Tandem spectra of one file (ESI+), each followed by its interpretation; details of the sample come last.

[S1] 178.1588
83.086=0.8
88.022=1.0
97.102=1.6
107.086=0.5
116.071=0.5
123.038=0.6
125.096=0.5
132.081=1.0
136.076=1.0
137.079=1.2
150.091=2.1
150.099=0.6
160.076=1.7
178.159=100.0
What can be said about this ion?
Tentative composition C12H20N+. tR 214 s.

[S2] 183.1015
67.055=15.0 C5H7+
69.071=14.7 C5H9+
81.070=28.6 C6H9+
93.070=30.4 C7H9+ (C3H6O3 lost)
95.086=29.9 C7H11+ (C3H4O3 lost)
97.065=16.0 C6H9O+ (C4H6O2 lost)
99.044=36.6 C5H7O2+ (C5H8O lost)
107.086=21.5 C8H11+ (C2H4O3 lost)
109.065=25.2 C7H9O+ (C3H6O2 lost)
109.101=74.3 C8H13+ (C2H2O3 lost)
113.964=100.0
119.086=16.8 C9H11+ (CH2O2 + H2O lost)
123.081=57.8 C8H11O+ (C2H4O2 lost)
123.117=43.7
125.060=37.8 C7H9O2+ (C3H6O lost)
131.974=56.5
133.101=24.8
137.060=14.6 C8H9O2+ (C2H6O lost)
137.096=48.4 C9H13O+ (CH2O2 lost)
141.959=26.0
147.080=17.3 C10H11O+ (2 H2O lost)
151.112=37.5
154.990=16.1
155.107=19.0 C9H15O2+ (CO lost)
159.969=42.4
165.055=14.7
165.091=74.6 C10H13O2+ (H2O lost)
183.102=89.2 precursor
Which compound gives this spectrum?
C10H15O3+; most likely C10H14O3 as [M+H]+. No structure assigned. tR 214 s.

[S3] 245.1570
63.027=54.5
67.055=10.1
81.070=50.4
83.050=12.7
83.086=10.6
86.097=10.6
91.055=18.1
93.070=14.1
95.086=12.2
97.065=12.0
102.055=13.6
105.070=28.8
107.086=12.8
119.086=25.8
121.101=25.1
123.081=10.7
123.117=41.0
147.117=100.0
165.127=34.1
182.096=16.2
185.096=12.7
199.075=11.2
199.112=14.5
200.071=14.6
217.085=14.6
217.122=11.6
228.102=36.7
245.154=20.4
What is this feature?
By mass alone: 123.117 C9H15+, 97.065 C6H9O+, 95.086 C7H11+, 86.097 C5H12N+, 83.086 C6H11+, 83.050 C5H7O+, 81.070 C6H9+. tR 207 s.

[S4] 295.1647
84.081=14.1 C5H10N+
119.086=13.1 C9H11+
124.076=22.6 C7H10NO+
154.086=16.8 C8H12NO2+
161.096=20.3 C11H13O+
175.075=17.1 C11H11O2+
185.096=13.8 C13H13O+
189.091=22.3 C12H13O2+
203.106=23.6 C13H15O2+ (C2H8N2O2 lost)
206.118=15.6 C12H16NO2+ (C3H7NO2 lost)
208.097=14.0 C11H14NO3+ (C4H9NO lost)
217.086=16.6 C13H13O3+ (C2H10N2O lost)
220.902=22.8
231.101=36.4 C14H15O3+ (CH8N2O lost)
235.096=18.4 C13H15O4+ (C2H8N2 lost)
235.108=15.9 C12H15N2O3+ (C3H8O lost)
249.110=24.0
249.124=22.2 C13H17N2O3+ (C2H6O lost)
249.160=41.3 C14H21N2O2+ (CH2O2 lost)
250.107=13.7 C13H16NO4+ (C2H7N lost)
251.139=13.5 C13H19N2O3+ (C2H4O lost)
259.095=18.2
263.103=29.4
277.106=24.7
277.120=58.6
277.155=72.3 C15H21N2O3+ (H2O lost)
278.103=13.1
295.167=100.0 precursor
Identity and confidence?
C15H23N2O4+; most likely C15H22N2O4 as [M+H]+. No structure assigned. Class: Carboxylic acids and derivatives. This scan alone may not settle the call. tR 221 s.

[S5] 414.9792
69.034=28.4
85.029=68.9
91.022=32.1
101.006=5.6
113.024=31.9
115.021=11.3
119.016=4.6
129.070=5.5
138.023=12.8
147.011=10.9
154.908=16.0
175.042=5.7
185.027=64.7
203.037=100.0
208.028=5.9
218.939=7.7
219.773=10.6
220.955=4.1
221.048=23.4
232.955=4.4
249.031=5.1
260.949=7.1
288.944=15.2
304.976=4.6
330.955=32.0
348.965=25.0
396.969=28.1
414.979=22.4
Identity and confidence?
Neutral losses: H2O to 396.969. By mass alone: 129.070 C10H9+, 113.024 C5H5O3+, 85.029 C4H5O2+. tR 211 s.

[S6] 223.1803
59.050=20.1 C3H7O+
70.066=7.7 C4H8N+
103.076=20.8
107.086=3.8
123.081=4.0 C8H11O+
131.086=3.1
135.081=3.9
149.023=3.0
149.059=3.4
149.096=3.8
159.080=3.4
159.117=3.1
163.075=7.2
163.087=4.7
163.112=5.4 C11H15O+ (C2H8N2 lost)
164.071=9.1
164.107=8.4 C10H14NO+ (C3H9N lost)
177.091=13.2
177.127=3.6
191.081=4.1
192.138=100.0 C12H18NO+ (CH5N lost)
205.086=7.9
205.097=52.6
220.897=4.6
223.180=48.3 precursor
Best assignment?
C13H23N2O+; most likely C13H22N2O as [M+H]+. No structure assigned. tR 212 s.
Possible structures for C13H22N2O [M+H]+ (probability): 0.20 CNCCCNC(=O)C1C2C3CCC(C3)C12; 0.80 other

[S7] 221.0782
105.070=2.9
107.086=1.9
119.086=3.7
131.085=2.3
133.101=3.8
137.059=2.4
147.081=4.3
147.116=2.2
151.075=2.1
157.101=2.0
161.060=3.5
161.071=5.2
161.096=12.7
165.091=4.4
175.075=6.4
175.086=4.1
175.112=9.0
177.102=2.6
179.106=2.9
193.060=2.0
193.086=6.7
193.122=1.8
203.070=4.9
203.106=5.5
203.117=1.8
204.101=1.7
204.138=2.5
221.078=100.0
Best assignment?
Composition C10H14NaO4+; not identified further. Another ion of the same compound would help confirm this. tR 210 s.

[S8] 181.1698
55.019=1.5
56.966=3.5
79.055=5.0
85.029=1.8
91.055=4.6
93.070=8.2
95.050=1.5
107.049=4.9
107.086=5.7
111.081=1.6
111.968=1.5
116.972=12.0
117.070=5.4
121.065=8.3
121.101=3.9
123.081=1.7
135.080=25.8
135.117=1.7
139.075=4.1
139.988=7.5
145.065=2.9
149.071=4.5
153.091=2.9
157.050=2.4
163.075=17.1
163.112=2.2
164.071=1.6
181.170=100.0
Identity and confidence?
By mass alone: 135.117 C10H15+, 121.101 C9H13+, 107.086 C8H11+, 93.070 C7H9+, 79.055 C6H7+. tR 209 s.

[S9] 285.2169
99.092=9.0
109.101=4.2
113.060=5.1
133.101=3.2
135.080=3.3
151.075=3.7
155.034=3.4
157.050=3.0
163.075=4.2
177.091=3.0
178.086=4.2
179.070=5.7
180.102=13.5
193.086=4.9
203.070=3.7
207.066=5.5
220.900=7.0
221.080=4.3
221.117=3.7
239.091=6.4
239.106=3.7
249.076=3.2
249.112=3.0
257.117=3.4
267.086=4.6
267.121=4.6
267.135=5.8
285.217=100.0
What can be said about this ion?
Tentative composition C15H29N2O3+. Another ion of the same compound would help confirm this. tR 217 s.

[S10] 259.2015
86.097=100.0 C5H12N+
93.070=3.1
97.065=3.2
111.044=3.7
125.060=6.4 C7H9O2+
142.032=5.5
146.118=47.5 C7H16NO2+
153.055=6.0
185.096=5.9
195.102=3.1
199.111=3.1
199.181=3.1
213.091=6.1
213.127=3.8
241.108=3.5
259.202=16.2 precursor
Best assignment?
[M+H]+ of C13H26N2O3; probably Leu-leu-ome, COC(=O)C(CC(C)C)NC(=O)C(N)CC(C)C or a near isomer. tR 210 s.
Possible structures for C13H26N2O3 [M+H]+ (probability): 0.25 Leu-leu-ome, COC(=O)C(CC(C)C)NC(=O)C(N)CC(C)C; 0.75 other

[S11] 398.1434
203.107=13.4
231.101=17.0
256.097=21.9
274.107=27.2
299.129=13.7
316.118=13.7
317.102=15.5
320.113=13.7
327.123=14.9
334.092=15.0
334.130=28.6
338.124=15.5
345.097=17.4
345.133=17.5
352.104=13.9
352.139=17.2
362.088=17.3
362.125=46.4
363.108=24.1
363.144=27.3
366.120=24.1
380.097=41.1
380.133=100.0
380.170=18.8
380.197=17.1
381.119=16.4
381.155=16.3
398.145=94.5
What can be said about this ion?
Tentative composition C18H24NO9+. This scan alone may not settle the call. tR 215 s.

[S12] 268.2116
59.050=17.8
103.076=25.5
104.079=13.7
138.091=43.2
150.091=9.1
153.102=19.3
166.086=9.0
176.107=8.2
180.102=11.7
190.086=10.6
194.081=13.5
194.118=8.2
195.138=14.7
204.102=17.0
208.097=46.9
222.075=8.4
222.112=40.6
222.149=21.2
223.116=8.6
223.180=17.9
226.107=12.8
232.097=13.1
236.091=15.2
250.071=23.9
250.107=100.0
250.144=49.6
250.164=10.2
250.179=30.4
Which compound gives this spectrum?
Tentative composition C12H30NO5+. This scan alone may not settle the call. tR 212 s.

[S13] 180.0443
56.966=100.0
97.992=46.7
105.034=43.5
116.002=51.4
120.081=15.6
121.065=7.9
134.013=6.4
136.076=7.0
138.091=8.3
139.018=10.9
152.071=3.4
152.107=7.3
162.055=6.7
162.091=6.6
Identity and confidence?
Reads as calcium adduct ion (CaC6H10N3O+). tR 216 s.

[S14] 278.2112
58.066=3.0 C3H8N+
91.055=18.5 C7H7+
107.086=0.9 C8H11+
119.086=3.4 C9H11+
121.101=0.8 C9H13+
124.112=1.0 C8H14N+
186.149=10.9 C10H20NO2+ (C7H8 lost)
188.107=1.2
190.086=0.9
214.086=1.0
214.122=1.0
217.945=7.9
218.080=1.3
218.117=1.7
231.995=3.6
232.095=2.7
232.133=1.5
237.111=0.8
237.123=1.9
242.081=1.6
246.112=1.9
246.149=0.8
250.006=1.8
250.107=1.6
260.090=3.4
260.126=3.5
260.164=2.7
278.211=100.0 precursor
What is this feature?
Tentative composition C17H28NO2+. This scan alone may not settle the call. tR 209 s.

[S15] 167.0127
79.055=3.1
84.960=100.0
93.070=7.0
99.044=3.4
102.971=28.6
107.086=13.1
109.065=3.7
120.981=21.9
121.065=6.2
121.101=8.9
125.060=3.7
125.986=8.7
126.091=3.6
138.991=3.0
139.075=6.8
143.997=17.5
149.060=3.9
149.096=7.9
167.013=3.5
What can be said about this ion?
Likely inorganic or metal-containing ion. tR 220 s.

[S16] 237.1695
59.050=100.0 C3H7O+
103.076=33.6 C5H11O2+
117.091=11.5 C6H13O2+
125.060=4.7 C7H9O2+
135.080=4.5 C9H11O+
145.101=3.7
149.060=3.0
149.096=4.9 C10H13O+ (CH12O4 lost)
161.117=5.3 C8H17O3+ (C3H8O2 lost)
163.075=4.5
173.097=4.2
177.054=3.9
177.091=8.4
181.049=10.0
191.070=5.0
191.106=7.7
192.102=5.0
201.131=3.7
205.097=7.1
219.076=7.1
219.101=10.8
219.113=7.9
237.169=10.2 precursor
What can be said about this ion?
C11H25O5+; most likely C11H24O5 as [M+H]+. No structure assigned. Class: Organooxygen compounds. This scan alone may not settle the call. tR 218 s.

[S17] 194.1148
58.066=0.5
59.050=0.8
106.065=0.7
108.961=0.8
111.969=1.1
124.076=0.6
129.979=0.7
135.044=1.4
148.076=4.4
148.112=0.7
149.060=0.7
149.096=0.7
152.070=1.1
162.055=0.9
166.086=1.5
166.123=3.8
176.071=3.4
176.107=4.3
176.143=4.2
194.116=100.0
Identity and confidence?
Composition C9H17NNaO2+; not identified further. Another ion of the same compound would help confirm this. tR 217 s.

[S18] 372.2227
59.050=12.0 C3H7O+
89.060=30.2 C4H9O2+
114.092=7.2
117.055=100.0 C5H9O3+
133.086=23.3 C6H13O3+
161.081=11.2 C7H13O4+
177.112=7.3 C8H17O4+
308.113=3.4
319.117=3.3
336.109=3.8
337.128=5.4
354.117=8.3
354.154=3.6
355.102=3.2
355.196=29.2 C15H31O9+ (NH3 lost)
372.218=29.7
What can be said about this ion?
Tentatively COC(=O)COCCOCCOCCOCCOCCOCCO or a related isomer (C15H30O9, [M+NH4]+). tR 222 s.
Possible structures for C15H30O9 [M+NH4]+ (probability): 0.26 COC(=O)COCCOCCOCCOCCOCCOCCO; 0.07 O=C(O)CCOCCOCCOCCOCCOCCOCCO; 0.67 other

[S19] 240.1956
59.050=53.9 C3H7O+
69.071=3.8
103.076=100.0 C5H11O2+
104.071=4.4 C4H10NO2+
147.102=18.9
222.076=4.0
222.112=3.3
223.154=20.5
240.195=28.1 precursor
What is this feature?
Tentative composition C14H26NO2+. tR 209 s.

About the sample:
Source given for the study: environmental samples
Study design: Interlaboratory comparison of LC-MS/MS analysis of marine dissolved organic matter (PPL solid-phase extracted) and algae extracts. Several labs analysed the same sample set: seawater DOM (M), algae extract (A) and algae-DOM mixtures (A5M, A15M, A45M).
Method: laboratory 8
Extract: PPL solid-phase extraction
Material: algae extract 45% in marine DOM
Title: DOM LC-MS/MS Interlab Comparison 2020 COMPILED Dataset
